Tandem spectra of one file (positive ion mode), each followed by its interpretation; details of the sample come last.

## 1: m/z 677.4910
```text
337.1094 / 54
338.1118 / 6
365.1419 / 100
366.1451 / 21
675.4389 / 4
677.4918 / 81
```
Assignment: Tentative composition C38H70NaO8+. This ion alone may not settle the call. Observed at 8.0 min.

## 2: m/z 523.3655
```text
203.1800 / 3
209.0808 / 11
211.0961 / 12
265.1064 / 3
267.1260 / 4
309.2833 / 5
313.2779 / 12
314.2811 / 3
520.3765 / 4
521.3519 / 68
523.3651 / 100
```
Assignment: Tentative composition C28H52NaO7+. Observed at 8.6 min.

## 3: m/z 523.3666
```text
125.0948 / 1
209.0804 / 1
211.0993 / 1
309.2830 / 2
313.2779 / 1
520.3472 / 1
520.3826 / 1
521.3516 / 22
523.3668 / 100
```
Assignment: Tentative composition C28H52NaO7+. Observed at 8.6 min.

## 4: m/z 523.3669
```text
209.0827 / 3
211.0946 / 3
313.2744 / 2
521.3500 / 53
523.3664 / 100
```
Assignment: Tentative composition C28H52NaO7+. Observed at 8.6 min.

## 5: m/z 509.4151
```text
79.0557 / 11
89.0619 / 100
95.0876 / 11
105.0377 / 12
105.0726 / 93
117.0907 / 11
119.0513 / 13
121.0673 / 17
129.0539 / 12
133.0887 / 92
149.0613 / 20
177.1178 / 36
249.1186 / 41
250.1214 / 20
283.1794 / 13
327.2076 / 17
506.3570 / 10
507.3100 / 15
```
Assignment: Small ions: 95.0876 C7H11+, 89.0619 C4H9O2+, 79.0557 C6H7+. No confident formula. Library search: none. Observed at 7.6 min.

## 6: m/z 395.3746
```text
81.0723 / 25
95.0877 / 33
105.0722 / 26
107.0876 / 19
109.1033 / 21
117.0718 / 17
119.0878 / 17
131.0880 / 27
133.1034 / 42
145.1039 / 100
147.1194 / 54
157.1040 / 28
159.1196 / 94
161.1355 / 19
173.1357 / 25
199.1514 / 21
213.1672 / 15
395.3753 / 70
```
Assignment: Small ions: 109.1033 C8H13+, 107.0876 C8H11+, 95.0877 C7H11+. No confident formula. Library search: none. Observed at 7.8 min.

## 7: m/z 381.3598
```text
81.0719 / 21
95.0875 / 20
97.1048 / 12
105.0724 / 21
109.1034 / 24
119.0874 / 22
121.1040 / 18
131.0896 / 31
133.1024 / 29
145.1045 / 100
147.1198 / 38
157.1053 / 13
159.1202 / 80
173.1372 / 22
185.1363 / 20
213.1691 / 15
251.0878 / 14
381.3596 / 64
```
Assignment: Small ions: 109.1034 C8H13+, 95.0875 C7H11+, 81.0719 C6H9+. No confident formula. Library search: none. Observed at 7.5 min.

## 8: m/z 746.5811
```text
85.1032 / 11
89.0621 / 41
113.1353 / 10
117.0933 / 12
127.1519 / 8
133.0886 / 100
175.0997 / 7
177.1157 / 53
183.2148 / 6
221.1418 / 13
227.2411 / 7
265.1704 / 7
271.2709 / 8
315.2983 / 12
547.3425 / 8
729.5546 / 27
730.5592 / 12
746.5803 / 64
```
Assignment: Neutral losses: NH3 to 729.5546. Small ions: 85.1032 C6H13+. No confident formula. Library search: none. Observed at 7.3 min.

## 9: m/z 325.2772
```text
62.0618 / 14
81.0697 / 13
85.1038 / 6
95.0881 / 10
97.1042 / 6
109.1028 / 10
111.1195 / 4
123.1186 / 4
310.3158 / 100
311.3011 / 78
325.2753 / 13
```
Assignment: Small ions: 109.1028 C8H13+, 62.0618 C2H8NO+. No confident formula. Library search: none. Observed at 8.2 min.

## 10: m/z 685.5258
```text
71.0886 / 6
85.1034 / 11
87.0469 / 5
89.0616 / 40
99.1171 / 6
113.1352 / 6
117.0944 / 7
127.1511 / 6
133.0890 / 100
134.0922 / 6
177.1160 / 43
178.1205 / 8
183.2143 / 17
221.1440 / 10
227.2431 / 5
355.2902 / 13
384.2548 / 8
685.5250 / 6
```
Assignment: Small ions: 99.1171 C7H15+, 89.0616 C4H9O2+. No confident formula. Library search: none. Observed at 7.4 min.

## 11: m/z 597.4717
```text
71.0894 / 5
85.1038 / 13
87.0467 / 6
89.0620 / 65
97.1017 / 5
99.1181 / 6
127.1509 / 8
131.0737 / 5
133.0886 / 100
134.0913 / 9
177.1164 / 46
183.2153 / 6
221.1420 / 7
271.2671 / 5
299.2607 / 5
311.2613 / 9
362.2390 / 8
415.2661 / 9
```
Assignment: Small ions: 99.1181 C7H15+, 97.1017 C7H13+. No confident formula. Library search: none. Observed at 7.3 min.

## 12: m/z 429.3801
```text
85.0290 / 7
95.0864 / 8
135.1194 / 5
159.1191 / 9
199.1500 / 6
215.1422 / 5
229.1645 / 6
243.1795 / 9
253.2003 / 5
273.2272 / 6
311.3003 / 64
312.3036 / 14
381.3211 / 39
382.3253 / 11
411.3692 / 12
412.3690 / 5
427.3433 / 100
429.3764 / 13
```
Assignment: Neutral losses: H2O to 411.3692. Small ions: 95.0864 C7H11+. No confident formula. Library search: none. Observed at 8.0 min.

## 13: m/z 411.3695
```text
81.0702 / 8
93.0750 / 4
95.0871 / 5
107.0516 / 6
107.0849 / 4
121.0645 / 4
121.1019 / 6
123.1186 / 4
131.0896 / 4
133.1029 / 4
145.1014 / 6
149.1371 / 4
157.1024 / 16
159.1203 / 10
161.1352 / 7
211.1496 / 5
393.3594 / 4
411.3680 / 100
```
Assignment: Neutral losses: H2O to 393.3594. Small ions: 123.1186 C9H15+, 95.0871 C7H11+. No confident formula. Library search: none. Observed at 8.0 min.

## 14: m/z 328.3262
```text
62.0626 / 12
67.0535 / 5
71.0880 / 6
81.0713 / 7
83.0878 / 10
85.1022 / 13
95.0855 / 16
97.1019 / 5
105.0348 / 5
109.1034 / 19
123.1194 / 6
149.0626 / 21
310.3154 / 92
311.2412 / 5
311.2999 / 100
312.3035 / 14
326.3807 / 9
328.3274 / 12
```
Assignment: Neutral losses: NH3 to 311.2999, H2O to 310.3154. Small ions: 109.1034 C8H13+, 85.1022 C6H13+, 81.0713 C6H9+. No confident formula. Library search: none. Observed at 8.2 min.

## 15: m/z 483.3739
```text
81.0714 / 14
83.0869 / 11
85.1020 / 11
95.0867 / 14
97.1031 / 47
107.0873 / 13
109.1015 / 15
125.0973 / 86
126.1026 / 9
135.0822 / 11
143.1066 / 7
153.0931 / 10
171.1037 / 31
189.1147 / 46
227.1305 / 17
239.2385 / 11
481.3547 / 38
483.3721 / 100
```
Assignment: Small ions: 107.0873 C8H11+, 97.1031 C7H13+, 95.0867 C7H11+, 85.1020 C6H13+, 83.0869 C6H11+, 81.0714 C6H9+. Tentative formulas, best first: C28H51O6+ (95% of fragment height). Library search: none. Observed at 8.6 min.

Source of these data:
Organism or sample type: Homo sapiens
Mass spectrometer: maXis
Preparation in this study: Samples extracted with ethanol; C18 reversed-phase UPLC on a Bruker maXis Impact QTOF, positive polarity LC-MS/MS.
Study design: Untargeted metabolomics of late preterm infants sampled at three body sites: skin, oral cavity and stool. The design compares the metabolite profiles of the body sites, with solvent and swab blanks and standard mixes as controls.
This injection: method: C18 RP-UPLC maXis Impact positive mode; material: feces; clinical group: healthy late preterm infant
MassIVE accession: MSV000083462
